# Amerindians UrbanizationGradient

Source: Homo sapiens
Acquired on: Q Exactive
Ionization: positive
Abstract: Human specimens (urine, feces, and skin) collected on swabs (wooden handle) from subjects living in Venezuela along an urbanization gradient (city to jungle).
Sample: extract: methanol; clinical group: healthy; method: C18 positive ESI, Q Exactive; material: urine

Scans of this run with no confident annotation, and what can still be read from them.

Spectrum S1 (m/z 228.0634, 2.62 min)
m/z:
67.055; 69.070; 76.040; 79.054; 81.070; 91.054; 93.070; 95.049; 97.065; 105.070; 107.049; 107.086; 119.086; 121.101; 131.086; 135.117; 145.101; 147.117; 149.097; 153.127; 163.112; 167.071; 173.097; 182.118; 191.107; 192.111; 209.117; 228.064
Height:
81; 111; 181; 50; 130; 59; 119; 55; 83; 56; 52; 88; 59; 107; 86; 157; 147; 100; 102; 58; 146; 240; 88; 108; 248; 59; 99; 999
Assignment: Best ion formula, uncertain: C11H11NNaO3+. Another ion of the same compound would help confirm this. (p = 0.84)

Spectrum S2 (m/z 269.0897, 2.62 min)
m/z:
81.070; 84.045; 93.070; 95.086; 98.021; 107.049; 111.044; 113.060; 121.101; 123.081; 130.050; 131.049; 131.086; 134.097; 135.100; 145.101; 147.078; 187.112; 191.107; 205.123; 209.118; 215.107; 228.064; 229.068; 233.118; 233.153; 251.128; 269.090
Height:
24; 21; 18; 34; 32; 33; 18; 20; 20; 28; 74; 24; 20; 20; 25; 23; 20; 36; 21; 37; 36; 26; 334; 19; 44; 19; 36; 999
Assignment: Assigned ions: 228.064 C11H11NNaO3+, 130.050 C5H8NO3+, 123.081 C8H11O+, 107.049 C7H7O+, 98.021 C2H5NNaO2+, 95.086 C7H11+. C13H14N2NaO3+; most likely C13H14N2O3 as [M+Na]+. No structure assigned. (p = 0.84).
Possible structures for C13H14N2O3 [M+Na]+ (probability): Antineoplaston A10, O=C1CCC(NC(=O)Cc2ccccc2)C(=O)N1 26%; none of these 74%

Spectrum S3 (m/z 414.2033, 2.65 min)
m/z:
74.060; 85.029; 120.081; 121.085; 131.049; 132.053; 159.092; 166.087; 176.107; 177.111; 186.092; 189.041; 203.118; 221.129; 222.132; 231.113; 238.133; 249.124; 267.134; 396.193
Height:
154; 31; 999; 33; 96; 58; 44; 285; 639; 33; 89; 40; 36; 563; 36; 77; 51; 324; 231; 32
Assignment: Main product ions: 249.124 C13H17N2O3+, 221.129 C12H17N2O2+, 176.107 C11H14NO+, 120.081 C8H10N+. Likely Phe-Thr-Phe, CC(O)C(NC(=O)C(N)Cc1ccccc1)C(=O)NC(Cc1ccccc1)C(=O)O or a close isomer (C22H27N3O5, [M+H]+). (p = 0.75).
Possible structures for C22H27N3O5 [M+H]+ (probability): Phe-Thr-Phe, CC(O)C(NC(=O)C(N)Cc1ccccc1)C(=O)NC(Cc1ccccc1)C(=O)O 75%; none of these 25%

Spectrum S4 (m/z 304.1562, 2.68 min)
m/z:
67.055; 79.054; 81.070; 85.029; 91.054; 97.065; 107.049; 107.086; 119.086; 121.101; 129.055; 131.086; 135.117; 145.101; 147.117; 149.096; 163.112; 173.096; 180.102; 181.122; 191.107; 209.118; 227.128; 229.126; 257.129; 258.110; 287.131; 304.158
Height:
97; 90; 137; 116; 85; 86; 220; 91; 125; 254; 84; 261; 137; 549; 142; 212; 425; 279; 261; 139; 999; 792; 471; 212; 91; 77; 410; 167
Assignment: Mass differences fit NH3 to 287.131. Best ion formula, uncertain: C14H26NO4S+. A better scan would help confirm this. (p = 0.69)

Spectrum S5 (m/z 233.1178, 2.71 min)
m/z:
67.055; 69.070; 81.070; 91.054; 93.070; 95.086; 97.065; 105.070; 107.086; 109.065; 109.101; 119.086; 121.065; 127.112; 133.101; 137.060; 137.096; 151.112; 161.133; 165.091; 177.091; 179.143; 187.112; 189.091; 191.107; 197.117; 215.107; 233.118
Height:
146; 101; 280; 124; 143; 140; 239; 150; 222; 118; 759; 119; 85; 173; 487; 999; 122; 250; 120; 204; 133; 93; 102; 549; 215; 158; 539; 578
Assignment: Mass differences fit H2O to 215.107, C2H2O to 191.107, CH2O2 to 187.112. Ion formula C14H17O3+; adduct and structure open. A better scan would help confirm this. (p = 0.90)

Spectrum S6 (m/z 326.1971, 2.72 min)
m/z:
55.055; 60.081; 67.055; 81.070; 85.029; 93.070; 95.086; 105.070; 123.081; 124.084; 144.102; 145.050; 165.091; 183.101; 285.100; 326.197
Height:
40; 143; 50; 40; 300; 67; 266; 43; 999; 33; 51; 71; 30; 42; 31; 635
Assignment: Main product ions: 123.081 C8H11O+, 85.029 C4H5O2+. A weak lead: CAR 10:3;O, C17H27NO5, [M+H]+. (p = 0.57)

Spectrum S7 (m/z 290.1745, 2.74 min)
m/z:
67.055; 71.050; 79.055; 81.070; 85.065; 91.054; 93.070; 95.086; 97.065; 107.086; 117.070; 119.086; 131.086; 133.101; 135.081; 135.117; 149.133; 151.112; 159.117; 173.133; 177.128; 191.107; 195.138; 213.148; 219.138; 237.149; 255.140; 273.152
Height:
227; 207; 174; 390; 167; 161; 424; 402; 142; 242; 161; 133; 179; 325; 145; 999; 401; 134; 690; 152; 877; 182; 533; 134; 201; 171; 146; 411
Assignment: Tentative formulas, best first: C17H24NO3+ 0.88. If C17H24NO3+: fragment formulas: 195.138 C12H19O2+, 177.128 C12H17O+, 159.117 C12H15+, 135.117 C10H15+, 95.086 C7H11+, 93.070 C7H9+.

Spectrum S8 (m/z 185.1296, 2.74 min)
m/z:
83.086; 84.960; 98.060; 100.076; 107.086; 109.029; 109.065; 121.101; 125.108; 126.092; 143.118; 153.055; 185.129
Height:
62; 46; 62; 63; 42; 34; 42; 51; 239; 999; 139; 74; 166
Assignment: Mass differences fit C2H2O to 143.118, C2H4O2 to 125.108. Fragments: 143.118 C7H15N2O+, 126.092 C7H12NO+, 125.108 C7H13N2+. C9H17N2O2+; most likely C9H16N2O2 as [M+H]+. No structure assigned. (p = 0.81).
Possible structures for C9H16N2O2 [M+H]+ (probability): N-[3-(2-oxopyrrolidin-1-yl)propyl]acetamide, CC(=O)NCCCN1CCCC1=O 36%; none of these 64%

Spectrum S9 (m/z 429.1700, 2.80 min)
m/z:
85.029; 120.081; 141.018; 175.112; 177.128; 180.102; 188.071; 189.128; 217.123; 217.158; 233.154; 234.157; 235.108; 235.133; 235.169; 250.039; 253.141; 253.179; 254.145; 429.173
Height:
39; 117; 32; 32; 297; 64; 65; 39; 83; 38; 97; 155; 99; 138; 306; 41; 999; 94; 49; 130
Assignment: By mass alone: 120.081 C8H10N+. Tentative formulas, best first: C19H29N2O7S+ 0.11.

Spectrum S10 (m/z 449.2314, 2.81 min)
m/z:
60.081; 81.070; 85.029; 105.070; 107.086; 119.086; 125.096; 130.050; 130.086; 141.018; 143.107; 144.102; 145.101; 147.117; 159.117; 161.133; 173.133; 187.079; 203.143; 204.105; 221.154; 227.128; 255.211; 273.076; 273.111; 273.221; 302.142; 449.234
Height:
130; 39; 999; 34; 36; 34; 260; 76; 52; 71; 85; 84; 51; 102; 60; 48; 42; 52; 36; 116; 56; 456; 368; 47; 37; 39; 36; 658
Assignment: Fragment formulas: 255.211 C19H27+, 227.128 C12H19O4+, 125.096 C8H13O+, 85.029 C4H5O2+. C20H37N2O7S+; most likely C20H36N2O7S as [M+H]+. No structure assigned. (p = 0.83).
Possible structures for C20H36N2O7S [M+H]+ (probability): CCCCCC(CC(=O)OC(CC(=O)[O-])C[N+](C)(C)C)SCC(NC(C)=O)C(=O)O (in silico) 11%; none of these 89%

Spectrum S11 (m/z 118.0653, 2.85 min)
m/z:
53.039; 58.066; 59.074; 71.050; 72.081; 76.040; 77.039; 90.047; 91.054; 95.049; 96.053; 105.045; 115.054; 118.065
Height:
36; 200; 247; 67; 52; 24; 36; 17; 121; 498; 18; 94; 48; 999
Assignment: Mass differences fit HCN to 91.054. Ion formula C8H8N+; adduct and structure open.

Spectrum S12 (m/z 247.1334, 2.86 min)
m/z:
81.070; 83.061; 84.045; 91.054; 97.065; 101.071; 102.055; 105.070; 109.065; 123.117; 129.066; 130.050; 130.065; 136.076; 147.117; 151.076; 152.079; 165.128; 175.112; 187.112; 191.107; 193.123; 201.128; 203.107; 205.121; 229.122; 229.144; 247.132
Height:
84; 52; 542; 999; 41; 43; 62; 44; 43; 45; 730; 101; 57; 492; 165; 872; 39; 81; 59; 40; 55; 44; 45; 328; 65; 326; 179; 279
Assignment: Mass differences fit H2O to 229.122. [M+H-H2O]+ of C15H20O4; a weak lead is Gamma-CEHC, Cc1c(O)cc2c(c1C)OC(C)(CCC(=O)O)CC2 or something close to it. (p = 0.51).
Possible structures for C15H20O4 [M+H-H2O]+ (probability): Gamma-CEHC, Cc1c(O)cc2c(c1C)OC(C)(CCC(=O)O)CC2 24%; Cc1cc(O)c(C)c2c1OC(C)(CCC(=O)O)CC2 12%; Cc1cc2c(c(C)c1O)CCC(C)(CCC(=O)O)O2 9%; none of these 55%

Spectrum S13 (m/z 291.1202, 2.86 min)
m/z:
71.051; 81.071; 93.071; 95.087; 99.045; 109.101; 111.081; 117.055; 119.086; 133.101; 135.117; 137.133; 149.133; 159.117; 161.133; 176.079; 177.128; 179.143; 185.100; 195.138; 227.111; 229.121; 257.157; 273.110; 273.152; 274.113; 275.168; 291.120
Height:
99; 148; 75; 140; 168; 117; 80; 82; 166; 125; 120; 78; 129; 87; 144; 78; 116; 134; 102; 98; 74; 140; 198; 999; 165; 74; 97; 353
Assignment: Mass differences fit H2O to 273.110. C14H20NaO5+; most likely C14H20O5 as [M+Na]+. No structure assigned. (p = 0.74)

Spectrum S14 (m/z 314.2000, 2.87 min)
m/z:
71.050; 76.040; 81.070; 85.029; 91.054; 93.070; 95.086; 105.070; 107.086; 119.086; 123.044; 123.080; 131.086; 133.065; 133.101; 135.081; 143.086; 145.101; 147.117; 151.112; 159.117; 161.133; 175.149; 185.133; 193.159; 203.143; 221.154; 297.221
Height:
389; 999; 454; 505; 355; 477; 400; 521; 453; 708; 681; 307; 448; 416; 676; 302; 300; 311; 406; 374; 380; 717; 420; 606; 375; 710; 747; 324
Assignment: By mass alone: 161.133 C12H17+, 119.086 C9H11+, 76.040 C2H6NO2+.

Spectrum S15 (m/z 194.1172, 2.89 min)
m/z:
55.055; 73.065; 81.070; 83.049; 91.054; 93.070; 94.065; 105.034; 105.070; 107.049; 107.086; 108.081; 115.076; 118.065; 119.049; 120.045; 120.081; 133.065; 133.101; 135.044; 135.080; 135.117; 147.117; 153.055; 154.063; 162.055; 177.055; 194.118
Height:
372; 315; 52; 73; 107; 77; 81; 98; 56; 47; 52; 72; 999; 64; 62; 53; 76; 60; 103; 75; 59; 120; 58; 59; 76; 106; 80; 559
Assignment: Peaks explained: 115.076 C6H11O2+, 73.065 C4H9O+, 55.055 C4H7+. C11H16NO2+; most likely C11H16NO2 as [M]+. No structure assigned. (p = 0.89).
Possible structures for C11H16NO2 [M]+ (probability): COC(=O)CCCC[n+]1ccccc1 (in silico) 22%; none of these 78%

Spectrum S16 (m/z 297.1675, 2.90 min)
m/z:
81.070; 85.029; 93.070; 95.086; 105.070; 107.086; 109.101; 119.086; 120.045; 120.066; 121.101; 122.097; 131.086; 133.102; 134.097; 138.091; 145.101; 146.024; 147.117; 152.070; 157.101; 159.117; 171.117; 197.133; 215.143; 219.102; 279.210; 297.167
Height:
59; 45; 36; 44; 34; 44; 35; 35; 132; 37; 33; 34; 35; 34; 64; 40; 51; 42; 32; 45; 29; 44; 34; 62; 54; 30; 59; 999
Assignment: C14H26NaO5+; most likely C14H26O5 as [M+Na]+. No structure assigned. Another ion of the same compound would help confirm this. (p = 0.92)

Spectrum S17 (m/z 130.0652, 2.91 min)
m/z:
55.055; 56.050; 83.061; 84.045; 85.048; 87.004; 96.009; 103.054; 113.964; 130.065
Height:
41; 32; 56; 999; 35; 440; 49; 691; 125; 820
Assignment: Mass differences fit HCN to 103.054. Ion formula C9H8N+; adduct and structure open. A better scan would help confirm this.

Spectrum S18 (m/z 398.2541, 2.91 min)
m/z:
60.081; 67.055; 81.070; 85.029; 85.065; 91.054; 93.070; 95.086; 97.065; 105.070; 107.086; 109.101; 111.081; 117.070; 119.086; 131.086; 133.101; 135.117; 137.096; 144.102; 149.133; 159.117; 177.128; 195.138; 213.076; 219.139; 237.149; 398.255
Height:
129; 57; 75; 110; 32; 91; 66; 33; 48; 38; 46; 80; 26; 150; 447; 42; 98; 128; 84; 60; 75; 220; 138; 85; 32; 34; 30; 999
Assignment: Peaks explained: 159.117 C12H15+, 119.086 C9H11+. C21H36NO6+; most likely C21H35NO6 as [M+H]+. No structure assigned. (p = 0.76)

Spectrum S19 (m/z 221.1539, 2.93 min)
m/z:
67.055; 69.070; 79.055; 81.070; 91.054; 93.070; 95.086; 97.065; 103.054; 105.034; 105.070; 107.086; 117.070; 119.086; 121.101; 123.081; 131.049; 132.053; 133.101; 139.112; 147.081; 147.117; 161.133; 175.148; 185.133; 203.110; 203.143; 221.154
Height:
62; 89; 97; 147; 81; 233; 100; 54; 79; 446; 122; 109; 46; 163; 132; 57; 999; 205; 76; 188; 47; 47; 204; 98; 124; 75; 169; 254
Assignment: Mass differences fit H2O to 203.143, 2 H2O to 185.133, C2H4O2 to 161.133. Main product ions: 105.034 C7H5O+, 93.070 C7H9+. Ion formula C14H21O2+; adduct and structure open. (p = 1.00)
